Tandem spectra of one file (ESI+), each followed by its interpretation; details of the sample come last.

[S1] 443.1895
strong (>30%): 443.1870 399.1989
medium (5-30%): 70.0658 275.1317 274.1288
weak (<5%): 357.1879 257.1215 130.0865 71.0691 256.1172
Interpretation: Mass differences fit CO2 to 399.1989. Low-mass fragments fit 130.0865 C6H12NO2+. No formula scored well. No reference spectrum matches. RT = 5.3 min

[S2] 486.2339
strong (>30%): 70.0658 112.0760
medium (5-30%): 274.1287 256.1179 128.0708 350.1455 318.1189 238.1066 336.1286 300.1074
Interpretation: The ion is C23H36NO10+. A better scan would help confirm this. Confidence 0.94. RT = 5.3 min.
Peak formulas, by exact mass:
  350.1455: C14H24NO9+
  336.1286: C13H22NO9+
  318.1189: C13H20NO8+
  300.1074: C13H18NO7+
  274.1287: C12H20NO6+
  256.1179: C12H18NO5+

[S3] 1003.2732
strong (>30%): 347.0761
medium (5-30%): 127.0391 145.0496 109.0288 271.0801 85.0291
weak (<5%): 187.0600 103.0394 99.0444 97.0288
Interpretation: Low-mass fragments fit 145.0496 C6H9O4+, 127.0391 C6H7O3+, 109.0288 C6H5O2+. No formula scored well. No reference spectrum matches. RT = 5.4 min

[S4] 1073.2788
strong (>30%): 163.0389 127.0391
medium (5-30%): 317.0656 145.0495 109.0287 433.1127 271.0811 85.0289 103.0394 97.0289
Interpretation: Low-mass fragments fit 127.0391 C6H7O3+, 109.0287 C6H5O2+, 103.0394 C4H7O3+, 97.0289 C5H5O2+, 85.0289 C4H5O2+. No formula scored well. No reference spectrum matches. RT = 5.4 min

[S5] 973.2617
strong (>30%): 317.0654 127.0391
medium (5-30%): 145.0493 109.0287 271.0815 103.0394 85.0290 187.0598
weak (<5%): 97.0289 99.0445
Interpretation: C45H49O24+; most likely C45H52O26 as [M+H-2H2O]+. No structure assigned. Confidence 0.74. RT = 5.4 min.
Peak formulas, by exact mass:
  317.0654: C16H13O7+
  271.0815: C12H15O7+
  187.0598: C8H11O5+
  145.0493: C6H9O4+
  127.0391: C6H7O3+
  109.0287: C6H5O2+
  103.0394: C4H7O3+
  99.0445: C5H7O2+
  97.0289: C5H5O2+
  85.0290: C4H5O2+

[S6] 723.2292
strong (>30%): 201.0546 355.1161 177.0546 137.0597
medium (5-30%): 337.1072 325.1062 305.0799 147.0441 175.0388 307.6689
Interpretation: Best ion formula, uncertain: C37H39O15+. Confidence 0.79. RT = 5.4 min.
Peak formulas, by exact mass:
  337.1072: C20H17O5+
  201.0546: C12H9O3+
  177.0546: C10H9O3+
  175.0388: C10H7O3+
  147.0441: C9H7O2+
  137.0597: C8H9O2+

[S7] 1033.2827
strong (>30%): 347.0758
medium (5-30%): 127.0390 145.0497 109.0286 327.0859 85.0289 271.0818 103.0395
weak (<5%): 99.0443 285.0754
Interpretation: Low-mass fragments fit 145.0497 C6H9O4+, 127.0390 C6H7O3+, 109.0286 C6H5O2+, 103.0395 C4H7O3+, 85.0289 C4H5O2+. No formula scored well. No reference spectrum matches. RT = 5.4 min

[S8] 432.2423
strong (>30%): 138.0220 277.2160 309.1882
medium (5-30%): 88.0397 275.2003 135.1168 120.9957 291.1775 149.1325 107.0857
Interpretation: Low-mass fragments fit 149.1325 C11H17+, 135.1168 C10H15+, 107.0857 C8H11+, 88.0397 C3H6NO2+. Tentative formulas, best first: C21H38NO6S+, score 0.34. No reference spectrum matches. RT = 5.5 min

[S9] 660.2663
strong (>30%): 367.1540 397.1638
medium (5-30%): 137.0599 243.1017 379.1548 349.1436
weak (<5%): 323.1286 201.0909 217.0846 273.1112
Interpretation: Best ion formula, uncertain: C33H42NO13+. Confidence 0.79. RT = 5.5 min.
Peak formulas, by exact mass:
  397.1638: C23H25O6+
  379.1548: C23H23O5+
  367.1540: C22H23O5+
  349.1436: C22H21O4+
  323.1286: C20H19O4+
  243.1017: C15H15O3+
  137.0599: C8H9O2+

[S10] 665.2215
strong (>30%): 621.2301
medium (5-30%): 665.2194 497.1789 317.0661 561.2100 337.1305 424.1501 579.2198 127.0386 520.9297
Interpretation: Best ion formula, uncertain: C33H38NaO13+. This ion alone may not settle the call. Confidence 0.78. RT = 5.5 min.
Peak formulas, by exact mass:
  665.2194: C33H38NaO13+ (precursor)
  621.2301: C32H38NaO11+
  579.2198: C30H36NaO10+
  561.2100: C30H34NaO9+
  497.1789: C25H30NaO9+
  424.1501: C22H25NaO7+•
  317.0661: C16H13O7+
  127.0386: C6H7O3+

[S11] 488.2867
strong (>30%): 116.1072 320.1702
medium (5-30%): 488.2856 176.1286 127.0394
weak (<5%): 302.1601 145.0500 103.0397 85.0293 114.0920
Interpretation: Best ion formula, uncertain: C24H42NO9+. A better scan would help confirm this. Confidence 0.82. RT = 5.5 min.
Peak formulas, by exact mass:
  488.2856: C24H42NO9+ (precursor)
  320.1702: C14H26NO7+
  302.1601: C14H24NO6+
  176.1286: C8H18NO3+
  145.0500: C6H9O4+
  127.0394: C6H7O3+
  116.1072: C6H14NO+

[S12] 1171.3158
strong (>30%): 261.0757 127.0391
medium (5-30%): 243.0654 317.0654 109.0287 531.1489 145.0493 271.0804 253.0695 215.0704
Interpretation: Low-mass fragments fit 127.0391 C6H7O3+, 109.0287 C6H5O2+. No formula scored well. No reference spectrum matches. RT = 5.6 min

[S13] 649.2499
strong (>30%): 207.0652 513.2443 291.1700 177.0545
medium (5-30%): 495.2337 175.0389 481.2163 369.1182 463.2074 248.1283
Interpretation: C32H41O14+; most likely C32H40O14 as [M+H]+. No structure assigned. RT = 5.6 min

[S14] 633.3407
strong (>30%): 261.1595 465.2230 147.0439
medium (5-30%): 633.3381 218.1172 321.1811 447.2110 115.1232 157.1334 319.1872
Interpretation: Best ion formula, uncertain: C36H50NaO8+. This ion alone may not settle the call. RT = 5.6 min

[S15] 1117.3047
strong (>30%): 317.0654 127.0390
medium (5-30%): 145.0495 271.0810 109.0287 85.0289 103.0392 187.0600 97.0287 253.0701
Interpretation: Low-mass fragments fit 145.0495 C6H9O4+, 127.0390 C6H7O3+, 109.0287 C6H5O2+, 103.0392 C4H7O3+, 97.0287 C5H5O2+, 85.0289 C4H5O2+. No formula scored well. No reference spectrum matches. RT = 5.6 min

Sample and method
Sample origin: Citrus limonia
Instrument: Orbitrap Fusion
This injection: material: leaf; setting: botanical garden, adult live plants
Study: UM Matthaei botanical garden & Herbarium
Tags: Plant peptides
MassIVE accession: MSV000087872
